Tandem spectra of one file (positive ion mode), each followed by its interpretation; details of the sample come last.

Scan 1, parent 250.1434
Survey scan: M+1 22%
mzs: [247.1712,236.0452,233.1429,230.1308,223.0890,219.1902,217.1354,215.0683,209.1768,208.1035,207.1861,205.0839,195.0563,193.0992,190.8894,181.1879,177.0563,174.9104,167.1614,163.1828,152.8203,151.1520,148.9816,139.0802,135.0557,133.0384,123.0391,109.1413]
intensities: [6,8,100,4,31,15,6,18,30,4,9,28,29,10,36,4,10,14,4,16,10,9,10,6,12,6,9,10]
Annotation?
Tentative composition C14H20NO3+. This scan alone may not settle the call. Some main peaks are unassigned, so the spectrum may be mixed. RT = 4672 s Collision energy 35.

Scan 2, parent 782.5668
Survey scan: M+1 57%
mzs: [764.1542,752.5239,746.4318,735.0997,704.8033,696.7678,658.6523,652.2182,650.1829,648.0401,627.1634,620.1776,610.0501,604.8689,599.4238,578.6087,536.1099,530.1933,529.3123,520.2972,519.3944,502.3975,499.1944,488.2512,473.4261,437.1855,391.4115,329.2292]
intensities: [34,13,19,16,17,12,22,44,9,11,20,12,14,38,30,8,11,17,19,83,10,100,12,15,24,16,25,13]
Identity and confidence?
Tentative composition C42H82NNaO8P+. RT = 4684 s Collision energy 35.

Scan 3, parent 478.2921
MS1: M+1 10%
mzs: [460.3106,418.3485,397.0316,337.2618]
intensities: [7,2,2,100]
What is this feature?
Formula candidates: C23H45NO7P+ (47% of fragment height). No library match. RT = 4697 s Collision energy 35.

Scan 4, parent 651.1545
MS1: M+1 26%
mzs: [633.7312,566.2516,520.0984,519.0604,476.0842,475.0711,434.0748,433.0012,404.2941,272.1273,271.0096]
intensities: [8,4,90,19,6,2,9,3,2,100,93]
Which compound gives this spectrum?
Formula candidates: C23H32N4O16P+ (77% of fragment height). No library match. RT = 4701 s Collision energy 35.

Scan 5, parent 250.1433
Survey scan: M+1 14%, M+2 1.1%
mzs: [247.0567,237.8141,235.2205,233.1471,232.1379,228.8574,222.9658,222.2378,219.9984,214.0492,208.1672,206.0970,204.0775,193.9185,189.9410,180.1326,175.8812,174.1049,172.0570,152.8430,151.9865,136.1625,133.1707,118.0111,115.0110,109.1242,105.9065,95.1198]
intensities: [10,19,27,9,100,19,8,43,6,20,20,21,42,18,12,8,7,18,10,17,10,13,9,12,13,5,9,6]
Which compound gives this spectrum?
Tentative composition C14H20NO3+. Some main peaks are unassigned, so the spectrum may be mixed. RT = 4702 s Collision energy 35.

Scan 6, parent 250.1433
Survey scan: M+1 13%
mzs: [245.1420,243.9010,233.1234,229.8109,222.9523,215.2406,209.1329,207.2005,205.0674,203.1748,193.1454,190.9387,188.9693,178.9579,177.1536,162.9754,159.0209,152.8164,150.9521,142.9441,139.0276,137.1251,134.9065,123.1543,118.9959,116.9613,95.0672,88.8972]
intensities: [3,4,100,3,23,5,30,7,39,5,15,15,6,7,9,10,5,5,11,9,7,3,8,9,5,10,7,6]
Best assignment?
Tentative composition C14H20NO3+. Some main peaks are unassigned, so the spectrum may be mixed. RT = 4707 s Collision energy 35.

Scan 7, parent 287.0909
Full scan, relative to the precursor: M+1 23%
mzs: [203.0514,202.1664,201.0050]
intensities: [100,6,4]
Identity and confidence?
Tentative composition C16H15O5+. This scan alone may not settle the call. Some main peaks are unassigned, so the spectrum may be mixed. RT = 4714 s Collision energy 35.

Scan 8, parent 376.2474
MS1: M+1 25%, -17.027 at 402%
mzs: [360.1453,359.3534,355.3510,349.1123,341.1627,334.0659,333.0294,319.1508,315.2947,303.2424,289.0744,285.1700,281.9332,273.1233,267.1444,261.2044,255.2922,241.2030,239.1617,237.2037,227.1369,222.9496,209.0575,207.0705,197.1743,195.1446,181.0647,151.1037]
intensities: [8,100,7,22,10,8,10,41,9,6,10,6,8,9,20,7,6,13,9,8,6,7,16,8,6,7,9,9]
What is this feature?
Tentative composition C22H34NO4+. Some main peaks are unassigned, so the spectrum may be mixed. RT = 4717 s Collision energy 35.

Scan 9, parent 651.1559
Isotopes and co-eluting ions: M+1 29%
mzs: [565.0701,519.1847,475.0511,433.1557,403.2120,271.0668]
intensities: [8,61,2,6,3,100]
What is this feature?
Formula candidates: C21H37N2O17P2+ (89% of fragment height). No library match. RT = 4724 s Collision energy 35.

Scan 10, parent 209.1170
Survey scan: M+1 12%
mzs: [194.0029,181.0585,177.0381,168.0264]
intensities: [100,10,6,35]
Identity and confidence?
Tentative composition C12H17O3+. Some main peaks are unassigned, so the spectrum may be mixed. RT = 4728 s Collision energy 35.

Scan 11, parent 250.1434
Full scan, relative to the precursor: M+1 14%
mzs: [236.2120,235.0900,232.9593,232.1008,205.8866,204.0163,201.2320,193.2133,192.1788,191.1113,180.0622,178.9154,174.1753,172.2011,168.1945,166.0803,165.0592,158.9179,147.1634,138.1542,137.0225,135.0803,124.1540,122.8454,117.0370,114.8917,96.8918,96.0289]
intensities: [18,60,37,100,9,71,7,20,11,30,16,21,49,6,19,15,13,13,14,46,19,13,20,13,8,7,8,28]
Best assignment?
Tentative composition C14H20NO3+. Some main peaks are unassigned, so the spectrum may be mixed. RT = 4734 s Collision energy 35.

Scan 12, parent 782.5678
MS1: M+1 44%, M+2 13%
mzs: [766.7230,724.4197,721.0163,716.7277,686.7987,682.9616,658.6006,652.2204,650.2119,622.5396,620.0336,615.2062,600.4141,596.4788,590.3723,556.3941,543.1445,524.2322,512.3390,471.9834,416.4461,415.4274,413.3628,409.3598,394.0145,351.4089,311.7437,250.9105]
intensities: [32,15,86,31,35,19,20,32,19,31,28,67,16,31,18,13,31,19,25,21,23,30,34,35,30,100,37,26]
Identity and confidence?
Tentative composition C44H81NO8P+. Some main peaks are unassigned, so the spectrum may be mixed. RT = 4738 s Collision energy 35.

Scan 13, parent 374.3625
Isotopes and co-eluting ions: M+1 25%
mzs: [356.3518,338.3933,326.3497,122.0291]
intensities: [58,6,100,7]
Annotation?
Neutral losses: H2O to 356.3518. Tentative composition C22H48NO3+. This scan alone may not settle the call. Some main peaks are unassigned, so the spectrum may be mixed. RT = 4745 s Collision energy 35.

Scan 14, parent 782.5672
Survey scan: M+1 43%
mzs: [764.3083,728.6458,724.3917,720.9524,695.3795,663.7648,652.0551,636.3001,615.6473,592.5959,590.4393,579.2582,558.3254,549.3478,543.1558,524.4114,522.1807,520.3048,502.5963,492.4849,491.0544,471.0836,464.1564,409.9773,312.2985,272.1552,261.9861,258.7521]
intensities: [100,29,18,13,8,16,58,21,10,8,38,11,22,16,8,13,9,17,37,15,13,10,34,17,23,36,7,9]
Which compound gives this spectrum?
Tentative composition C44H81NO8P+. This scan alone may not settle the call. Some main peaks are unassigned, so the spectrum may be mixed. RT = 4751 s Collision energy 35.

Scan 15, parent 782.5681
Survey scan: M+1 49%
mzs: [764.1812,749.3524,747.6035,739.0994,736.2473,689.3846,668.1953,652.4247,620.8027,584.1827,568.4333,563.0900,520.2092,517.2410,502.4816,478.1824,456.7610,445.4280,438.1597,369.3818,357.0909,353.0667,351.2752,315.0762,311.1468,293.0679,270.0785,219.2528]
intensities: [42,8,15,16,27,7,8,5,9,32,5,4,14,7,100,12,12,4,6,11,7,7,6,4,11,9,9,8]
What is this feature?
A weak lead: PC 36:4, C44H80NO8P, [M+H]+. Some main peaks are unassigned, so the spectrum may be mixed. RT = 4753 s Collision energy 35.

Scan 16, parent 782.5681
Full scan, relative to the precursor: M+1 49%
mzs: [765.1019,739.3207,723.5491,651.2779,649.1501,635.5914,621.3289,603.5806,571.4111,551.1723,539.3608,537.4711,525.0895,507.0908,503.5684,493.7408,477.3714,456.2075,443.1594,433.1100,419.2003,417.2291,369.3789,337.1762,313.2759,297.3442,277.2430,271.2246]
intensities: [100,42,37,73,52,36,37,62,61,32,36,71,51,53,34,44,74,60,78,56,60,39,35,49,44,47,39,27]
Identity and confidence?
Tentative composition C44H81NO8P+. Some main peaks are unassigned, so the spectrum may be mixed. RT = 4754 s Collision energy 35.

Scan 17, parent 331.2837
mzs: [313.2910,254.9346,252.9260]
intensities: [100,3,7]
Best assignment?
Tentative composition C19H39O4+. This scan alone may not settle the call. Some main peaks are unassigned, so the spectrum may be mixed. RT = 4757 s Collision energy 35.

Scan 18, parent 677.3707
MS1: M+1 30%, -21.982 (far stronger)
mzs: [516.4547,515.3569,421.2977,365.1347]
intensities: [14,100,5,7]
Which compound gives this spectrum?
Formula candidates: C35H60NaO7P2+ (95% of fragment height). If right, neutral C35H60O7P2, [M+Na]+. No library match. RT = 4766 s Collision energy 35.

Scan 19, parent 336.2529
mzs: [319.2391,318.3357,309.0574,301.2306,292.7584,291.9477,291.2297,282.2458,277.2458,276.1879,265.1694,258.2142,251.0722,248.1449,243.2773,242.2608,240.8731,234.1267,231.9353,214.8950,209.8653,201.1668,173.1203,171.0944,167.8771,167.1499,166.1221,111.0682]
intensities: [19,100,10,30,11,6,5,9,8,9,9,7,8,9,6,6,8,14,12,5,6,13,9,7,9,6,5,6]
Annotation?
Tentative composition C20H34NO3+. Some main peaks are unassigned, so the spectrum may be mixed. RT = 4769 s Collision energy 35.

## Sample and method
Listed for the study as a whole: Petroselinum crispum, blank sample
Instrument: LTQ-FT (Thermo Fisher Scientific)
Sample: tissue: shoot; cultivar: Paramount; treatment: greenhouse grown, 15N labeled; organism: Petroselinum crispum
Study: LC-MS analysis of parsley
Repository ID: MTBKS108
